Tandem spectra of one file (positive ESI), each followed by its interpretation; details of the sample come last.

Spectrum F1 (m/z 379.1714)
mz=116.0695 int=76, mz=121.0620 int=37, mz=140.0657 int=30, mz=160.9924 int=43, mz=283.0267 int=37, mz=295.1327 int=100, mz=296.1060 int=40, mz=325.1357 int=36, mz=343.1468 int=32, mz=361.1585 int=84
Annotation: Tentative composition C15H27N2O9+. A better scan would help confirm this. tR 0.8 min.

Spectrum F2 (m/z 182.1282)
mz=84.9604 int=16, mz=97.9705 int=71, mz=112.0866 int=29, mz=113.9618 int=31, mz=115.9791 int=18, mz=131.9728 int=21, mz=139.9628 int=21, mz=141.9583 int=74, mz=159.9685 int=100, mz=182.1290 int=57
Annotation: Fragments with one fitting formula: 112.0866 C5H10N3+. tR 1.0 min.

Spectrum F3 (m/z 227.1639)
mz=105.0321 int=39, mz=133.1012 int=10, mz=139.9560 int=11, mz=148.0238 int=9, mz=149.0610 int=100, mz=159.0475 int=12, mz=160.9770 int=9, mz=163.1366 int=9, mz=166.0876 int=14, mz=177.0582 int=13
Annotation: Tentative composition C13H23O3+. This spectrum alone may not be enough to confirm it. Some main peaks are unassigned, so the spectrum may be mixed. tR 1.2 min.

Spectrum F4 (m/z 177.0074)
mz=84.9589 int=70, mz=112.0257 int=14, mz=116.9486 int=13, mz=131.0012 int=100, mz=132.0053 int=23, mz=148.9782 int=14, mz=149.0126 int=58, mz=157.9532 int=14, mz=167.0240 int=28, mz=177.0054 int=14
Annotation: Mass differences fit CO to 149.0126, CH2O2 to 131.0012. tR 1.6 min.

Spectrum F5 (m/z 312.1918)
mz=77.0389 int=4 C6H5+, mz=105.0329 int=32 C7H5O+, mz=116.0687 int=4, mz=130.9988 int=5, mz=149.0606 int=100 C9H9O2+, mz=169.1329 int=12 C9H17N2O+, mz=193.0298 int=4, mz=213.1214 int=18, mz=214.1256 int=8, mz=239.0480 int=5
Annotation: Likely Val-pro-pro, CC(C)C(N)C(=O)N1CCCC1C(=O)N1CCCC1C(=O)O or a close isomer (C15H25N3O4, [M+H]+). Class: Polypeptides. A better scan would help confirm this. tR 2.2 min.
Candidates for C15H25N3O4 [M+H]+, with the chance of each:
Val-pro-pro, CC(C)C(N)C(=O)N1CCCC1C(=O)N1CCCC1C(=O)O, p=78%
something else, p=22%

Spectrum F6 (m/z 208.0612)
mz=134.0609 int=4, mz=139.0416 int=4, mz=144.0460 int=19, mz=145.0476 int=4, mz=149.0596 int=5 C9H9O2+ (loss of CHNO2), mz=161.0127 int=4, mz=162.0250 int=3, mz=162.0551 int=100 C9H8NO2+ (loss of CH2O2), mz=188.7824 int=3, mz=190.0484 int=10
Annotation: Ion C10H10NO4+, likely [M+H]+ of C10H9NO4; structure open. Class: Indoles and derivatives. A better scan would help confirm this. tR 2.4 min.
Candidates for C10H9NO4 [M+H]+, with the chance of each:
2-(7-hydroxy-2-oxo-1,3-dihydroindol-3-yl)acetic acid, O=C(O)CC1C(=O)Nc2c(O)cccc21, p=12%
2-(6-hydroxy-2-oxo-1,3-dihydroindol-3-yl)acetic acid, O=C(O)CC1C(=O)Nc2cc(O)ccc21, p=4%
2-(5-hydroxy-2-oxo-1,3-dihydroindol-3-yl)acetic acid, O=C(O)CC1C(=O)Nc2ccc(O)cc21 (in silico), p=3%
something else, p=81%

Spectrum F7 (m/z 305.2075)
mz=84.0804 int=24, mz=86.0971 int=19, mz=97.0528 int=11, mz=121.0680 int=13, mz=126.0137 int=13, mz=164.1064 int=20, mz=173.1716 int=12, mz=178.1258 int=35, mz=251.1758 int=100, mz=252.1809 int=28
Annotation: Mass differences fit 3 H2O to 251.1758. Fragments with one fitting formula: 84.0804 C5H10N+. tR 2.4 min.

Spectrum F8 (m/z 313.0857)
mz=105.0343 int=21 C7H5O+, mz=140.0161 int=85 C6H6NOS+, mz=149.0051 int=16 C8H5OS+, mz=149.0606 int=65 C9H9O2+, mz=166.0312 int=69 C8H8NOS+, mz=182.0286 int=20, mz=208.0432 int=100 C10H10NO2S+, mz=225.0696 int=21 C10H13N2O2S+ (loss of C3H4O3), mz=271.0770 int=37, mz=295.0743 int=15 C13H15N2O4S+ (loss of H2O)
Annotation: [M+H]+ of C13H16N2O5S, probably Acetaminophen mercapturate, CC(=O)Nc1ccc(O)c(SCC(NC(C)=O)C(=O)O)c1. Class: Carboxylic acids and derivatives. tR 2.6 min.
Candidates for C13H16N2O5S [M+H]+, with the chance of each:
Acetaminophen mercapturate, CC(=O)Nc1ccc(O)c(SCC(NC(C)=O)C(=O)O)c1, p=73%
something else, p=27%

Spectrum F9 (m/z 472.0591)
mz=99.0258 int=24 C5H7S+, mz=121.0768 int=31 C7H9N2+, mz=126.0119 int=100 C4H4N3S+, mz=140.0522 int=29 C7H10NS+, mz=183.0611 int=71, mz=245.0376 int=25, mz=251.1297 int=40 C15H15N4+, mz=303.0281 int=37 C10H11N2O7S+, mz=384.0816 int=35, mz=470.2762 int=28
Annotation: Ion C16H18N5O8S2+, likely [M+H]+ of C16H17N5O8S2; structure open. A better scan would help confirm this. tR 2.7 min.

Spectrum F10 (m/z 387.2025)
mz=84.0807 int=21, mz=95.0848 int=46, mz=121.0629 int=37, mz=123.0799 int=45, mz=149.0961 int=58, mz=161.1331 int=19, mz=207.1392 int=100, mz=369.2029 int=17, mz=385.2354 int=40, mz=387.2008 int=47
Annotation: Mass differences fit C6H12O6 to 207.1392. Fragments with one fitting formula: 149.0961 C10H13O+, 123.0799 C8H11O+, 84.0807 C5H10N+. tR 2.7 min.

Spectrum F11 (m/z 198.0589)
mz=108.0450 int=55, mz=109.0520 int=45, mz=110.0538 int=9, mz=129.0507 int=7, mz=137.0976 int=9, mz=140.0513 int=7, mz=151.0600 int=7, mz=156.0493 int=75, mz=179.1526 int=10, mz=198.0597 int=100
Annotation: Fragments with one fitting formula: 151.0600 C5H11O5+. tR 2.8 min.

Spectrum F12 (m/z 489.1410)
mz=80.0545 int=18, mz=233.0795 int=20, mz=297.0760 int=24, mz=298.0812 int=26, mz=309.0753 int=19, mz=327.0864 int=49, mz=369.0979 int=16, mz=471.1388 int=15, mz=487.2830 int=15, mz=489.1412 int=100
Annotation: Mass differences fit C6H10O5 to 327.0864. tR 3.1 min.

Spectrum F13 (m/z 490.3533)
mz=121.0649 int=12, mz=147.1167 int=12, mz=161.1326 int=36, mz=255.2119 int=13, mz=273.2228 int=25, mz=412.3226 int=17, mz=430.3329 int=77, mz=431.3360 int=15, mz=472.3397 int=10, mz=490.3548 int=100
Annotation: Ion formula C29H48NO5+; adduct and structure open. tR 3.4 min.

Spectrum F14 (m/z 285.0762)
mz=81.0332 int=4 C5H5O+, mz=110.9764 int=4, mz=135.0384 int=3, mz=153.0177 int=28 C7H5O4+, mz=185.0632 int=4, mz=242.0574 int=63 C14H10O4+•, mz=243.0560 int=5, mz=270.0527 int=18 C15H10O5+•, mz=271.0556 int=4, mz=285.0767 int=100 C16H13O5+ (precursor)
Annotation: [M+H]+ of C16H12O5; a weak lead is Acacetin, COc1ccc(-c2cc(=O)c3c(O)cc(O)cc3o2)cc1 or something close to it. Class: Flavonoids. tR 4.0 min.
Candidates, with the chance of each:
Acacetin, COc1ccc(-c2cc(=O)c3c(O)cc(O)cc3o2)cc1 as [M+H]+, p=10%
2-(3-hydroxy-4-methoxyphenyl)chromenylium-5,7-diol, COc1ccc(-c2ccc3c(O)cc(O)cc3[o+]2)cc1O as [M]+, p=3%
something else, p=87%

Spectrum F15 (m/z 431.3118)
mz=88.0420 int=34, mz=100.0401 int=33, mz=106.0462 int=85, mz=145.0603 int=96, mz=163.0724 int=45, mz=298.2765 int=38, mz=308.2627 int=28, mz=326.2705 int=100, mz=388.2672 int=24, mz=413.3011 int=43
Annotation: Tentative composition C22H43N2O6+. tR 5.2 min.

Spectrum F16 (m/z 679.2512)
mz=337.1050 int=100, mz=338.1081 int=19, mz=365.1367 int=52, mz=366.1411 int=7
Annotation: Tentative formulas, best first: C38H40NaO10+ (96% of fragment height). tR 5.3 min.

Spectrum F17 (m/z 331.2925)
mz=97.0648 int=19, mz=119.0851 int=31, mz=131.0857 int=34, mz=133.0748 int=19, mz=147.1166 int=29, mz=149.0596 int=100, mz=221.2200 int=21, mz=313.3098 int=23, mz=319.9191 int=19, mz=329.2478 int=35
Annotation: Fragments with one fitting formula: 131.0857 C10H11+, 119.0851 C9H11+, 97.0648 C6H9O+. tR 6.7 min.

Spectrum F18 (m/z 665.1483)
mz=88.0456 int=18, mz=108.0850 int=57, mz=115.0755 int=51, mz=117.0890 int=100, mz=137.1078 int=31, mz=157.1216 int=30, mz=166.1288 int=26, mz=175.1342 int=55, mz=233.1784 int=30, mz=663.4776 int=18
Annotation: Fragments with one fitting formula: 115.0755 C6H11O2+. tR 8.3 min.

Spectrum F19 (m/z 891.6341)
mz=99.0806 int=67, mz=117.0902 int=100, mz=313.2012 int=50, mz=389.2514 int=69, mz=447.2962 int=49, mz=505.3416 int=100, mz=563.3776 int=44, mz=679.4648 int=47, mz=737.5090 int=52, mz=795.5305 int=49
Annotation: Fragments with one fitting formula: 99.0806 C6H11O+. tR 9.3 min.

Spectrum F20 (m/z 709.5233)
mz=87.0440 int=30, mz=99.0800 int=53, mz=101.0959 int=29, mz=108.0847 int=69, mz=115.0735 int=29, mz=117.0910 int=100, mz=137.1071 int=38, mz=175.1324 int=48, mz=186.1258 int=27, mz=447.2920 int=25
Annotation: Fragments with one fitting formula: 137.1071 C8H13N2+, 117.0910 C6H13O2+, 101.0959 C6H13O+, 99.0800 C6H11O+, 87.0440 C4H7O2+. tR 9.7 min.

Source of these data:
Species: Homo sapiens
Acquired on: maXis
Recent antibiotic use: <1 month
Material: stool
Extract: ethanol extraction
Project: CMI - UVA Fecal Metabolomics 10.11.2018
MassIVE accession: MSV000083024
